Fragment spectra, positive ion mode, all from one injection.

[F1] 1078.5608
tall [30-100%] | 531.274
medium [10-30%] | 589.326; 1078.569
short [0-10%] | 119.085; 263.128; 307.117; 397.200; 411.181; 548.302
Ion formula probably C66H80NO12+. This ion alone may not settle the call. Some main peaks are unassigned, so the spectrum may be mixed. Observed at 171 s.

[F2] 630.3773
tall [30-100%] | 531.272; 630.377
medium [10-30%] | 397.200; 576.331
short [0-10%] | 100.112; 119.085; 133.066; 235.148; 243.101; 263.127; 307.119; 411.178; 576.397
Small ions: 119.085 C9H11+. Candidate ion formulas, none certain: C32H57NO9P+, score 0.31; C39H52NO6+, score 0.09. Observed at 173 s.

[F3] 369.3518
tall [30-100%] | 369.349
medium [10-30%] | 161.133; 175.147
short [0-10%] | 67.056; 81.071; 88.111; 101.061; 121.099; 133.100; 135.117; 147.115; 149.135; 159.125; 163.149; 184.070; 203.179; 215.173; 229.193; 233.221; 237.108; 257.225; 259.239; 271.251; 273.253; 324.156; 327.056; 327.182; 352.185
Ion formula probably C27H45+. A better scan would help confirm this. Observed at 177 s.

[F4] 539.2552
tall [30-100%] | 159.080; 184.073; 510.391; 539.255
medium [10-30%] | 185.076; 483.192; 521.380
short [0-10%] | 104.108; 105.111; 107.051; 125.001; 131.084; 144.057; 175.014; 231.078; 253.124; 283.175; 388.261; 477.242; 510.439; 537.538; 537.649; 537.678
Losses from the precursor: C4H8 to 483.192. Small ions: 104.108 C5H14NO+. Observed at 177 s.

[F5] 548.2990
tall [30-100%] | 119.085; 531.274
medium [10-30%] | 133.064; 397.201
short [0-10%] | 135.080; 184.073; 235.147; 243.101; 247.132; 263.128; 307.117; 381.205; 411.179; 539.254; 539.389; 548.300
Ion C33H42NO6+, likely [M+NH4]+ of C33H38O6; structure open. Observed at 178 s.
Peak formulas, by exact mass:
m/z 119.085 C9H11+
m/z 133.064 C9H9O+
m/z 263.128 C15H19O4+
m/z 397.201 C24H29O5+
m/z 411.179 C24H27O6+
m/z 531.274 C33H39O6+
m/z 548.300 C33H42NO6+ precursor

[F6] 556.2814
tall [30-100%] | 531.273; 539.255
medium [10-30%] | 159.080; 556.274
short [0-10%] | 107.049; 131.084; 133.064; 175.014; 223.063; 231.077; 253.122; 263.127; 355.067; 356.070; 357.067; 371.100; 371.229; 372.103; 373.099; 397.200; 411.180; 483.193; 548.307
Losses from the precursor: NH3 to 539.255. Candidate ion formulas, none certain: C30H42N3O5S+, score 0.11. Observed at 178 s.

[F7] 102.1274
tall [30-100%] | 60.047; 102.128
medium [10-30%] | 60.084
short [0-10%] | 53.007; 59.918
Ion formula probably C6H16N+. Observed at 179 s.

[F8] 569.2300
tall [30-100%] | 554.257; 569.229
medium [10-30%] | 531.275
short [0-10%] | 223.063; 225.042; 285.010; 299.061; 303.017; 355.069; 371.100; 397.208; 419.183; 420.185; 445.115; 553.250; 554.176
Ion formula probably C33H38KO6+. This ion alone may not settle the call. Some main peaks are unassigned, so the spectrum may be mixed. Observed at 182 s.

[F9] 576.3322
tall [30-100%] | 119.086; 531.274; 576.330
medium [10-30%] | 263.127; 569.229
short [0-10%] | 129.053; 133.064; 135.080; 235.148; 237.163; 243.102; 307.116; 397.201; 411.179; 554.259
Losses from the precursor: C2H7N to 531.274. Small ions: 119.086 C9H11+. Candidate ion formulas, none certain: C35H46NO6+, score 0.20; C28H51NO9P+, score 0.12. Observed at 182 s.

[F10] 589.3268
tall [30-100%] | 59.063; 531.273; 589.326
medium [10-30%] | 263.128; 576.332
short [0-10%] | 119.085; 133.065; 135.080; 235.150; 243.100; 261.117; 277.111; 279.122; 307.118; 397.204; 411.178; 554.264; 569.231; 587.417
Ion formula probably C35H45N2O6+. This ion alone may not settle the call. Observed at 183 s.
Peak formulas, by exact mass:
m/z 119.085 C9H11+
m/z 133.065 C9H9O+
m/z 263.128 C15H19O4+
m/z 531.273 C33H39O6+
m/z 589.326 C35H45N2O6+ precursor

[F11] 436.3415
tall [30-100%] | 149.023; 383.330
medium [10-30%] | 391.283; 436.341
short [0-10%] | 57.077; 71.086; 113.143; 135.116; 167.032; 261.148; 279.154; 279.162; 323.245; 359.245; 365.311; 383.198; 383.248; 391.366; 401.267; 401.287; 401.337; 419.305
The ion is C26H46NO4+. A better scan would help confirm this. Some main peaks are unassigned, so the spectrum may be mixed. Observed at 185 s.

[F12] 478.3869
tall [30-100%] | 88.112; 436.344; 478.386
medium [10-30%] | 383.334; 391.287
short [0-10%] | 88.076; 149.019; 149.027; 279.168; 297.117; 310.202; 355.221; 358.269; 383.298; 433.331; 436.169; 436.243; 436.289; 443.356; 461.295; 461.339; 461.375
Ion formula probably C29H52NO4+. A better scan would help confirm this. Observed at 185 s.
Peak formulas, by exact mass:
m/z 88.076 C4H10NO+
m/z 88.112 C5H14N+
m/z 310.202 C17H28NO4+
m/z 383.334 C27H43O+
m/z 391.287 C24H39O4+
m/z 436.344 C26H46NO4+
m/z 478.386 C29H52NO4+ precursor

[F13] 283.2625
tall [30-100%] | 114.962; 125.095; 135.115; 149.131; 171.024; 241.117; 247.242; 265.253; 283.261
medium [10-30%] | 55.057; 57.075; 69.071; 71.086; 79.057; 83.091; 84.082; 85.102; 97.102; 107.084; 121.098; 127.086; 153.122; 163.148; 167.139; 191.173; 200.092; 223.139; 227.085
Losses from the precursor: H2O to 265.253, 2 H2O to 247.242. Small ions: 97.102 C7H13+, 71.086 C5H11+, 69.071 C5H9+. Observed at 187 s.

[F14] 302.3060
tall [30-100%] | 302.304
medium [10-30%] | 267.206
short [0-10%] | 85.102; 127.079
Ion formula probably C18H40NO2+. Observed at 190 s.

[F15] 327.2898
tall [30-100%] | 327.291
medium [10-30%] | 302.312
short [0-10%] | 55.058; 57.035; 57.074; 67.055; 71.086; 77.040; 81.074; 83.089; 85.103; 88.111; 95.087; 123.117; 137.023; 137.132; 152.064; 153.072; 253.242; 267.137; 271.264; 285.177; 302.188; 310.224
Ion formula probably C20H39O3+. Observed at 190 s.

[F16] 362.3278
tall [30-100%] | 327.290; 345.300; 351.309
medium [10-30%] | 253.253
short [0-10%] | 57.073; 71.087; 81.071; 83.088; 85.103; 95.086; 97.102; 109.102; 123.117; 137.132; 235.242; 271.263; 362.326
Probably MG 17:0, C20H40O4, as [M+NH4]+. Observed at 190 s.
Peak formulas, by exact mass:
m/z 253.253 C17H33O+
m/z 271.263 C17H35O2+
m/z 327.290 C20H39O3+
m/z 345.300 C20H41O4+
m/z 362.326 C20H44NO4+ precursor

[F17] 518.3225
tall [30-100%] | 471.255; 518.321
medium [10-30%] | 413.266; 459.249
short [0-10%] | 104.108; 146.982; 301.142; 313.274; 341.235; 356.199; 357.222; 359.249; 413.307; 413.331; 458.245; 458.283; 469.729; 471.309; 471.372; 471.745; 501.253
The ion is C24H50NNaO7P+. A better scan would help confirm this. Observed at 192 s.

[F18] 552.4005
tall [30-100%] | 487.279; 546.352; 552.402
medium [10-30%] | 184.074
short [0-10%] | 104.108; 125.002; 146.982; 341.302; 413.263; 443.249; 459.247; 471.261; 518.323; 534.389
The ion is C28H59NO7P+. A better scan would help confirm this. Some main peaks are unassigned, so the spectrum may be mixed. Observed at 193 s.

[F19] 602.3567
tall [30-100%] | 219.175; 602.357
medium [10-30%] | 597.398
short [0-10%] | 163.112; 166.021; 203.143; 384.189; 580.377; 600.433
[M+Na]+ of C34H49N3O5, probably Cn1c(=O)n(Cc2cc(C(C)(C)C)c(O)c(C(C)(C)C)c2)c(=O)n(Cc2cc(C(C)(C)C)c(O)c(C(C)(C)C)c2)c1=O. Likely class: Benzene and substituted derivatives. Observed at 193 s.
Candidates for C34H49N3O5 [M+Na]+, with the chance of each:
Cn1c(=O)n(Cc2cc(C(C)(C)C)c(O)c(C(C)(C)C)c2)c(=O)n(Cc2cc(C(C)(C)C)c(O)c(C(C)(C)C)c2)c1=O, p=0.77
something else, p=0.23
Peak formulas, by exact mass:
m/z 219.175 C15H23O+ (piece *Cc1cc(C(C)(C)C)c(O)c(C(C)(C)C)c1)
m/z 602.357 C34H49N3NaO5+ precursor

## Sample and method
Source: Mus musculus
Sample: material: plasma; time: 10 months; treatment: maternal Mediterranean diet plus BPA
Study: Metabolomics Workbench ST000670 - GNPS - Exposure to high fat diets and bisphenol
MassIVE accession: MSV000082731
